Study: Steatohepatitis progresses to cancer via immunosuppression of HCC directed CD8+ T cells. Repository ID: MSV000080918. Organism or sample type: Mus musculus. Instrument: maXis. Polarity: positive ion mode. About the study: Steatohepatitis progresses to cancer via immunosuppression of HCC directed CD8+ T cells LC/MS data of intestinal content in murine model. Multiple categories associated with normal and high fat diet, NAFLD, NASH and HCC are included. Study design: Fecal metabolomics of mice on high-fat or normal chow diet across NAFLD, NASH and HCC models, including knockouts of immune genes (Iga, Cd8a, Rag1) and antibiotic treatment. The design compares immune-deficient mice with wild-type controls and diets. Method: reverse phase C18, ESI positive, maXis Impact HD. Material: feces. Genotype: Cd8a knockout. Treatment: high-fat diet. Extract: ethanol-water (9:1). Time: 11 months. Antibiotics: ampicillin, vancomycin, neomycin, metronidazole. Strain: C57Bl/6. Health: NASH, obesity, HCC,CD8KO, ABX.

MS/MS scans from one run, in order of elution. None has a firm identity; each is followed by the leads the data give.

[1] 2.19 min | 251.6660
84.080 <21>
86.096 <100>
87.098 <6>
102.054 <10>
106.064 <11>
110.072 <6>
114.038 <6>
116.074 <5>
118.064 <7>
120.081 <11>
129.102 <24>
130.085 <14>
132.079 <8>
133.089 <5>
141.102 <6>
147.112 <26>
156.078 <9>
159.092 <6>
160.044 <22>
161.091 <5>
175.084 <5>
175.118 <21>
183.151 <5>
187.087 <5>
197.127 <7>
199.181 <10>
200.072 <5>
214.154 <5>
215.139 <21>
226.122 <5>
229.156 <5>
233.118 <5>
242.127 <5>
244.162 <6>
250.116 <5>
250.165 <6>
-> No confident match or formula.

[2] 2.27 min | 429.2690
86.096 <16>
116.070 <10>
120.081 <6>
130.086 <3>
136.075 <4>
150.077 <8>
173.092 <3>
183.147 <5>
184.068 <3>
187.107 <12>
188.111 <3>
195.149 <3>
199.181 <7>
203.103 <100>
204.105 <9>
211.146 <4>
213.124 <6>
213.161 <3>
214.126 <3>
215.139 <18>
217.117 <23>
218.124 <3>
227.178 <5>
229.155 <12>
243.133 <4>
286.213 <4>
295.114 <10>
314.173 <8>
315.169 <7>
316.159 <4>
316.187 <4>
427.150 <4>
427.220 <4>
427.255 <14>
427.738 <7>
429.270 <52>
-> C20H37N4O6+; most likely C20H36N4O6 as [M+H]+. No structure assigned. This scan alone may not settle the call.
Annotated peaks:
86.096 C5H12N+
116.070 C5H10NO2+
120.081 C8H10N+
150.077 C5H12NO4+
187.107 C8H15N2O3+
199.181 C11H23N2O+
203.103 C8H15N2O4+
213.124 C10H17N2O3+
215.139 C10H19N2O3+
217.117 C9H17N2O4+
227.178 C17H23+
229.155 C11H21N2O3+
429.270 C20H37N4O6+ (precursor)

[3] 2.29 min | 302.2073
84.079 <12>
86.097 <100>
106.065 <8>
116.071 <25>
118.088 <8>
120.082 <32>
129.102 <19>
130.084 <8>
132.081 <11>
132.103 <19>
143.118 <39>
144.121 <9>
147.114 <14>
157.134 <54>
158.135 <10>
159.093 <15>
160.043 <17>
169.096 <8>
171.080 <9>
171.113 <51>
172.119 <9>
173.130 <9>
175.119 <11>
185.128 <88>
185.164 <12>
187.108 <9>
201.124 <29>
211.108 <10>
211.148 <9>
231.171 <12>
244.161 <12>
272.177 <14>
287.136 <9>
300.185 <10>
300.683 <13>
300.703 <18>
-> C14H28N3O4+; most likely C14H27N3O4 as [M+H]+. No structure assigned.
Annotated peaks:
84.079 C5H10N+
86.097 C5H12N+
106.065 C7H8N+
116.071 C5H10NO2+
118.088 C5H12NO2+
120.082 C8H10N+
129.102 C6H13N2O+
132.081 C9H10N+
132.103 C6H14NO2+
143.118 C7H15N2O+
147.114 C6H15N2O2+
157.134 C8H17N2O+
159.093 C10H11N2+
169.096 C8H13N2O2+
171.113 C8H15N2O2+
173.130 C8H17N2O2+
185.128 C9H17N2O2+
185.164 C10H21N2O+
187.108 C8H15N2O3+
201.124 C9H17N2O3+
231.171 C11H23N2O3+ (loss of C3H5NO)
Candidates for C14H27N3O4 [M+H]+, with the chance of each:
Ala-Ile-Val, CCC(C)C(NC(=O)C(C)N)C(=O)NC(C(=O)O)C(C)C 0.06
Ala-Leu-Val, CC(C)CC(NC(=O)C(C)N)C(=O)NC(C(=O)O)C(C)C 0.04
something else 0.90

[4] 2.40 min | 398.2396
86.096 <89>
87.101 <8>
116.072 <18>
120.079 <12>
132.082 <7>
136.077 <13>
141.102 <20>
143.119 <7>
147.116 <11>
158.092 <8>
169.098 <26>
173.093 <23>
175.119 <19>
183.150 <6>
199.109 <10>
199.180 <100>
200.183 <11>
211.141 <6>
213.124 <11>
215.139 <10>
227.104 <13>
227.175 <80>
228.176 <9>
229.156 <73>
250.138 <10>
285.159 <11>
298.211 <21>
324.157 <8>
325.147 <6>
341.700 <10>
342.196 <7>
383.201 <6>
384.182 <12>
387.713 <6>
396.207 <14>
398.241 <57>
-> Fragments with one fitting formula: 116.072 C5H10NO2+, 86.096 C5H12N+. Commonly read as 86.096 (leucine or isoleucine immonium), though other structures fit.

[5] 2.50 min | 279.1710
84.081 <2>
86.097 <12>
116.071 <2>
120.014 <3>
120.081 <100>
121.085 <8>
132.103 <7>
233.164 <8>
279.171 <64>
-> Tentatively H-Phe-Leu-OH, CC(C)CC(NC(=O)C(N)Cc1ccccc1)C(=O)O or a related isomer (C15H22N2O3, [M+H]+). Class: Carboxylic acids and derivatives.
Annotated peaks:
86.097 C5H12N+
120.081 C8H10N+
132.103 C6H14NO2+
233.164 C14H21N2O+ (loss of CH2O2)
279.171 C15H23N2O3+ (precursor)

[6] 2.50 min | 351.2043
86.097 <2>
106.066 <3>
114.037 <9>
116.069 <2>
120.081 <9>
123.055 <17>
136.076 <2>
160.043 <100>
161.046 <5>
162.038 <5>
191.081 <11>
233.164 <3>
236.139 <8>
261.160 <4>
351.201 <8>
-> Tentative composition C17H27N4O4+. This scan alone may not settle the call. Some main peaks are unassigned, so the spectrum may be mixed.

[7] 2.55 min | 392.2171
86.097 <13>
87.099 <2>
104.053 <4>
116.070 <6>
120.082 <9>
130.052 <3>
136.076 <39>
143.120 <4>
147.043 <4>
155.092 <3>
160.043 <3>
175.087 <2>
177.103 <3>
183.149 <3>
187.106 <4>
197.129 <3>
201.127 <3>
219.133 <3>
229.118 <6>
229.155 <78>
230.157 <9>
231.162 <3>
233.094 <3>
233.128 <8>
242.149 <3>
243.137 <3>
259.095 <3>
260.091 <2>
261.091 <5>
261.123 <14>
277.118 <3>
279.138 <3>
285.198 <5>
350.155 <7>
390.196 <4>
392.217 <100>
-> Tentatively Tyr-Pro-Ile, CCC(C)C(NC(=O)C1CCCN1C(=O)C(N)Cc1ccc(O)cc1)C(=O)O or a related isomer (C20H29N3O5, [M+H]+).
Annotated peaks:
86.097 C5H12N+
116.070 C5H10NO2+
120.082 C8H10N+
136.076 C8H10NO+
147.043 C9H7O2+
183.149 C10H19N2O+
187.106 C8H15N2O3+
229.118 C10H17N2O4+
229.155 C11H21N2O3+
233.128 C13H17N2O2+
242.149 C11H20N3O3+
261.123 C14H17N2O3+
285.198 C18H25N2O+
392.217 C20H30N3O5+ (precursor)
Candidates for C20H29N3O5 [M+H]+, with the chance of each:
Tyr-Pro-Ile, CCC(C)C(NC(=O)C1CCCN1C(=O)C(N)Cc1ccc(O)cc1)C(=O)O 0.07
Tyr-Pro-Leu, CC(C)CC(NC(=O)C1CCCN1C(=O)C(N)Cc1ccc(O)cc1)C(=O)O 0.04
something else 0.89

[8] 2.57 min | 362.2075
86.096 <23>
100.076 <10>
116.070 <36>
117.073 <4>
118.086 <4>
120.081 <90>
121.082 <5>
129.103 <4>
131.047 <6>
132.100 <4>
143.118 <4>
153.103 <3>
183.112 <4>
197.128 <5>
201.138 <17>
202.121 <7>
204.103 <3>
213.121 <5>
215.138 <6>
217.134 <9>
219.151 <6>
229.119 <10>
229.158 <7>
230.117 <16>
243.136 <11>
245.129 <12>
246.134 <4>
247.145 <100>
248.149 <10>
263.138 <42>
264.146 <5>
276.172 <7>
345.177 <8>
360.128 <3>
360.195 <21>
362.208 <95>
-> Tentatively Val-Phe-Pro, CC(C)C(N)C(=O)NC(Cc1ccccc1)C(=O)N1CCCC1C(=O)O or a related isomer (C19H27N3O4, [M+H]+). Class: Carboxylic acids and derivatives.
Annotated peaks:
86.096 C5H12N+
100.076 C5H10NO+
116.070 C5H10NO2+
118.086 C5H12NO2+
120.081 C8H10N+
129.103 C6H13N2O+
131.047 C4H7N2O3+
143.118 C7H15N2O+
183.112 C9H15N2O2+
197.128 C10H17N2O2+
201.138 C13H17N2+
202.121 C13H16NO+
213.121 C10H17N2O3+
215.138 C10H19N2O3+
217.134 C13H17N2O+
219.151 C13H19N2O+
229.119 C10H17N2O4+
229.158 C16H21O+
230.117 C14H16NO2+
245.129 C14H17N2O2+
247.145 C14H19N2O2+
263.138 C14H19N2O3+ (loss of C5H9NO)
276.172 C15H22N3O2+ (loss of C4H6O2)
345.177 C19H25N2O4+ (loss of NH3)
362.208 C19H28N3O4+ (precursor)

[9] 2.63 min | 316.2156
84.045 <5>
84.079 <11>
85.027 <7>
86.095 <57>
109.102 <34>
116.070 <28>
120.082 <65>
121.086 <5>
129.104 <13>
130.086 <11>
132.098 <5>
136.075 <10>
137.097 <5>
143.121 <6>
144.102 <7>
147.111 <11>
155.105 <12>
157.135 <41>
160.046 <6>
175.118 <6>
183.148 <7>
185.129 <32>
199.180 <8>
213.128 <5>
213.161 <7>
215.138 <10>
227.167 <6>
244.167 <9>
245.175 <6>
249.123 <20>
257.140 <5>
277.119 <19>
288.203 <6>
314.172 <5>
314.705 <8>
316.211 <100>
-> Tentative composition C16H30NO5+. This spectrum alone may not be enough to confirm it.
Annotated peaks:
84.045 C4H6NO+
84.079 C5H10N+
85.027 C4H5O2+
86.095 C5H12N+
109.102 C8H13+
116.070 C5H10NO2+
120.082 C8H10N+
130.086 C6H12NO2+
136.075 C8H10NO+
137.097 C9H13O+
144.102 C7H14NO2+
155.105 C9H15O2+
213.128 C15H17O+
245.175 C13H25O4+ (loss of C3H5NO)
257.140 C13H21O5+ (loss of C3H9N)
316.211 C16H30NO5+ (precursor)
Candidates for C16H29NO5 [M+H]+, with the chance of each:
COC(=O)CCC(=O)OCCN1C(C)(C)CC(O)CC1(C)C 0.31
C=C(CC(=O)OC)OOCCN1C(C)(C)CC(O)CC1(C)C 0.04
something else 0.65

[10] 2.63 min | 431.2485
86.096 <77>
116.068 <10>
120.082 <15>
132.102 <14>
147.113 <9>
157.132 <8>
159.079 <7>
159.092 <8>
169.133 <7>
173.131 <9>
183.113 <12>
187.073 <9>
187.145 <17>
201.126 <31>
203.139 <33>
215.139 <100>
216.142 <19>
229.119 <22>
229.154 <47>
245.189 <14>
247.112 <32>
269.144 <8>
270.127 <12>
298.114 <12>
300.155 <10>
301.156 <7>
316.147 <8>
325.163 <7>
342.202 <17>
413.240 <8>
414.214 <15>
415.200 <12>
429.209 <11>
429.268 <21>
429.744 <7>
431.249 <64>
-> C19H35N4O7+; most likely C19H34N4O7 as [M+H]+. No structure assigned. This scan alone may not settle the call.
Annotated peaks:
86.096 C5H12N+
120.082 C8H10N+
132.102 C6H14NO2+
147.113 C6H15N2O2+
157.132 C8H17N2O+
159.092 C10H11N2+
169.133 C9H17N2O+
173.131 C13H17+
183.113 C9H15N2O2+
187.073 C7H11N2O4+
187.145 C9H19N2O2+
203.139 C9H19N2O3+
215.139 C10H19N2O3+
229.119 C10H17N2O4+
229.154 C11H21N2O3+
245.189 C17H25O+
269.144 C8H21N4O6+
270.127 C8H20N3O7+
300.155 C13H22N3O5+
301.156 C17H21N2O3+
325.163 C17H25O6+
342.202 C16H28N3O5+ (loss of C3H7NO2)
413.240 C19H33N4O6+ (loss of H2O)
431.249 C19H35N4O7+ (precursor)

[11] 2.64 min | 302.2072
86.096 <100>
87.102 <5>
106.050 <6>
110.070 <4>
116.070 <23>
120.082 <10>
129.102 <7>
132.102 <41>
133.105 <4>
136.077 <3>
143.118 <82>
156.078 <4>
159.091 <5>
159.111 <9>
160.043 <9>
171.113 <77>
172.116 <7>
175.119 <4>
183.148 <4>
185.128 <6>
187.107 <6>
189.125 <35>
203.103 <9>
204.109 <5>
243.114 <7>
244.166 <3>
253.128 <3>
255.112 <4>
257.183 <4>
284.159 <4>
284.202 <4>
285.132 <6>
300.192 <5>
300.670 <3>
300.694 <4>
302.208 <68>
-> C14H28N3O4+; most likely C14H27N3O4 as [M+H]+. No structure assigned.
Annotated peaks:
86.096 C5H12N+
106.050 C3H8NO3+
116.070 C5H10NO2+
120.082 C8H10N+
129.102 C6H13N2O+
132.102 C6H14NO2+
143.118 C7H15N2O+
159.091 C10H11N2+
159.111 C7H15N2O2+
171.113 C8H15N2O2+
183.148 C10H19N2O+
185.128 C9H17N2O2+
187.107 C8H15N2O3+
189.125 C8H17N2O3+
203.103 C8H15N2O4+ (loss of C6H13N)
257.183 C13H25N2O3+ (loss of CH3NO)
302.208 C14H28N3O4+ (precursor)
Candidates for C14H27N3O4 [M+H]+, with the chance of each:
CC(C)CC(N)C(=O)NCC(=O)NC(CC(C)C)C(=O)O 0.07
Gly-Leu-Leu, CC(C)CC(NC(=O)C(CC(C)C)NC(=O)CN)C(=O)O 0.06
Gly-Leu-Ile, CCC(C)C(NC(=O)C(CC(C)C)NC(=O)CN)C(=O)O 0.06
Gly-Ile-Leu, CCC(C)C(NC(=O)CN)C(=O)NC(CC(C)C)C(=O)O 0.04
Ala-Val-Leu, CC(C)CC(NC(=O)C(NC(=O)C(C)N)C(C)C)C(=O)O 0.03
something else 0.74

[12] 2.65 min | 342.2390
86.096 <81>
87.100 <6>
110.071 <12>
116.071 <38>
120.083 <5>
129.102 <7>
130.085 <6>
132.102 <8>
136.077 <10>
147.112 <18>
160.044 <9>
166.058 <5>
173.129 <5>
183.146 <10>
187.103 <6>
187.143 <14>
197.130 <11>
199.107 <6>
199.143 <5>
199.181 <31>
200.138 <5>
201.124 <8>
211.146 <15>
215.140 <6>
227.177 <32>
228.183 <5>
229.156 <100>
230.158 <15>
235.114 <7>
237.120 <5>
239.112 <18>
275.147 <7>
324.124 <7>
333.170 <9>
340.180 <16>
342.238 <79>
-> Tentatively Ile-Leu-Pro, CCC(C)C(N)C(=O)NC(CC(C)C)C(=O)N1CCCC1C(=O)O or a related isomer (C17H31N3O4, [M+H]+).
Annotated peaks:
86.096 C5H12N+
110.071 C5H8N3+
116.071 C5H10NO2+
129.102 C6H13N2O+
130.085 C6H12NO2+
132.102 C6H14NO2+
136.077 C8H10NO+
147.112 C6H15N2O2+
173.129 C8H17N2O2+
187.143 C9H19N2O2+
197.130 C10H17N2O2+
199.107 C9H15N2O3+
199.143 C10H19N2O2+
199.181 C11H23N2O+
200.138 C9H18N3O2+
201.124 C9H17N2O3+
215.140 C10H19N2O3+
227.177 C12H23N2O2+
229.156 C11H21N2O3+
342.238 C17H32N3O4+ (precursor)

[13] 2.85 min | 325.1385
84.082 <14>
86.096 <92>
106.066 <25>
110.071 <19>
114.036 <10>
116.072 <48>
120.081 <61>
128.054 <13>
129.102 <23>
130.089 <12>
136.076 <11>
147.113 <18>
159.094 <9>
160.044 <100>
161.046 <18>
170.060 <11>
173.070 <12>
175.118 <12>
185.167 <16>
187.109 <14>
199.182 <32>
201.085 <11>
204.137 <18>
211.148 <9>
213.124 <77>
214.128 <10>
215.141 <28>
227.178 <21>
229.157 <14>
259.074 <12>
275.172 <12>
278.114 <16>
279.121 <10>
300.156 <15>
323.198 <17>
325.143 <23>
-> Fragments with one fitting formula: 120.081 C8H10N+, 116.072 C5H10NO2+, 86.096 C5H12N+, 84.082 C5H10N+. Commonly read as 120.081 (phenylalanine immonium), 86.096 (leucine or isoleucine immonium), though other structures fit.

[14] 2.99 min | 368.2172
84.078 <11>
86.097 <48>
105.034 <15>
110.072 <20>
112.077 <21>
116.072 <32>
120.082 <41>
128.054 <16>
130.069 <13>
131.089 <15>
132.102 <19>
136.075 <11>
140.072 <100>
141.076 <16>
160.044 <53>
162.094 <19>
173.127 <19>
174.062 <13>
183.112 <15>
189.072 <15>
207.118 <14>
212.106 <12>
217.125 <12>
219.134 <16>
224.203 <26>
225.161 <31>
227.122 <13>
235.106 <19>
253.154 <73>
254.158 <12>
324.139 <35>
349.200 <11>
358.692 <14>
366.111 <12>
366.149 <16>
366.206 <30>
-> C18H30N3O5+; most likely C18H29N3O5 as [M+H]+. No structure assigned. This scan alone may not settle the call.
Annotated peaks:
86.097 C5H12N+
105.034 C7H5O+
110.072 C5H8N3+
112.077 C6H10NO+
116.072 C5H10NO2+
120.082 C8H10N+
132.102 C6H14NO2+
136.075 C8H10NO+
140.072 C7H10NO2+
173.127 C8H17N2O2+
183.112 C9H15N2O2+
189.072 C15H9+
207.118 C16H15+
219.134 C9H19N2O4+
235.106 C12H15N2O3+
253.154 C13H21N2O3+

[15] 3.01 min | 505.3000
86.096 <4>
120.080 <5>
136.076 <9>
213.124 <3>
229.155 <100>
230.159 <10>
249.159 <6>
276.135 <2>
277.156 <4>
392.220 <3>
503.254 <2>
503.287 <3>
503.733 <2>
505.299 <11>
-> Tentatively CCC(C)C(NC(=O)C1CCCN1C(=O)C(NC(=O)C(N)Cc1ccc(O)cc1)C(C)CC)C(=O)O or a related isomer (C26H40N4O6, [M+H]+).
Annotated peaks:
120.080 C8H10N+
136.076 C8H10NO+
229.155 C11H21N2O3+
249.159 C14H21N2O2+
505.299 C26H41N4O6+ (precursor)
Candidates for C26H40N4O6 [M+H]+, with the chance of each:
CCC(C)C(NC(=O)C1CCCN1C(=O)C(NC(=O)C(N)Cc1ccc(O)cc1)C(C)CC)C(=O)O 0.38
CCC(C)C(NC(=O)C1CCCN1C(=O)C(CC(C)C)NC(=O)C(N)Cc1ccc(O)cc1)C(=O)O (in silico) 0.03
CCC(C)C(NC(=O)C(N)Cc1ccc(O)cc1)C(=O)N1CCCC1C(=O)NC(CC(C)C)C(=O)O (in silico) 0.03
something else 0.56

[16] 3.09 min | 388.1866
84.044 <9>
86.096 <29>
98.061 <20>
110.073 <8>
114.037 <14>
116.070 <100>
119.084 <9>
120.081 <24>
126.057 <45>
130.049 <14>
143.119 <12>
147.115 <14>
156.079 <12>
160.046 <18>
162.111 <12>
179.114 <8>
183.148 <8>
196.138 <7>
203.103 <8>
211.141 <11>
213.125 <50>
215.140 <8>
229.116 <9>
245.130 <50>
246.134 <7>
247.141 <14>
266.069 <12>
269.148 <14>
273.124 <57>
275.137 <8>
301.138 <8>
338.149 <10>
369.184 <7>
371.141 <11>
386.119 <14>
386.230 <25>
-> Tentative composition C20H26N3O5+.
Annotated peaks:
84.044 C4H6NO+
86.096 C5H12N+
98.061 C5H8NO+
116.070 C5H10NO2+
120.081 C8H10N+
130.049 C5H8NO3+
143.119 C7H15N2O+
156.079 C11H10N+
183.148 C10H19N2O+
203.103 C8H15N2O4+
215.140 C10H19N2O3+
229.116 C10H17N2O4+
269.148 C13H21N2O4+
273.124 C15H17N2O3+
275.137 C15H19N2O3+
338.149 C19H20N3O3+ (loss of CH6O2)
Candidates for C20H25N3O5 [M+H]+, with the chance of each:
CC1NC(=O)C(C)OC(=O)C2CCCN2C(=O)C(Cc2ccccc2)NC1=O (in silico) 0.10
O=C1CCN(C(=O)NC(Cc2ccccc2)C(=O)N2CCCC2C(=O)O)CC1 0.06
something else 0.84
